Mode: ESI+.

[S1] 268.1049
(137.0323 9), (169.0857 10),
(178.0725 100) C7H8N5O+ (C3H6O3 lost), (179.0559 22) C7H7N4O2+ (C3H7NO2 lost),
(222.0989 30) C9H12N5O2+ (CH2O2 lost), (224.0804 14) C8H10N5O3+ (C2H4O lost),
(227.0341 9), (250.0896 9),
(266.1408 10), (268.1053 12) C10H14N5O4+ precursor
Result: Likely formula C10H13N5O4 ([M+H]+, ion C10H14N5O4+). RT 7.9 min.
Ranked candidates for C10H13N5O4 [M+H]+: Formycin-A, Nc1ncnc2c(C3OC(CO)C(O)C3O)n[nH]c12 (0.34); Nc1ncnc2c(C3OC(CO)C(O)C3O)cnn12 (0.05); not listed (0.61)

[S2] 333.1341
(105.0344 10) C7H5O+, (109.0708 11),
(123.0418 17), (137.0589 81) C8H9O2+,
(149.0604 80) C9H9O2+, (167.0714 100) C9H11O3+,
(168.0715 11), (188.1131 10),
(289.1206 13), (303.1182 12)
Result: Best ion formula, uncertain: C18H21O6+. RT 8.5 min.

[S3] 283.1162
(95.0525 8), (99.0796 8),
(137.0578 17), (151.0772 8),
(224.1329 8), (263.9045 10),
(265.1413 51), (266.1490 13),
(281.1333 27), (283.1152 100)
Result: Losses from the precursor: C6H10O4 to 137.0578. No confident formula. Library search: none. RT 8.5 min.

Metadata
Organism listed for the study: Colostethus panamansis
Mass spectrometer: maXis
Medium: R2A broth
Setting: dorsal skin
Extract: ethyl acetate
Title: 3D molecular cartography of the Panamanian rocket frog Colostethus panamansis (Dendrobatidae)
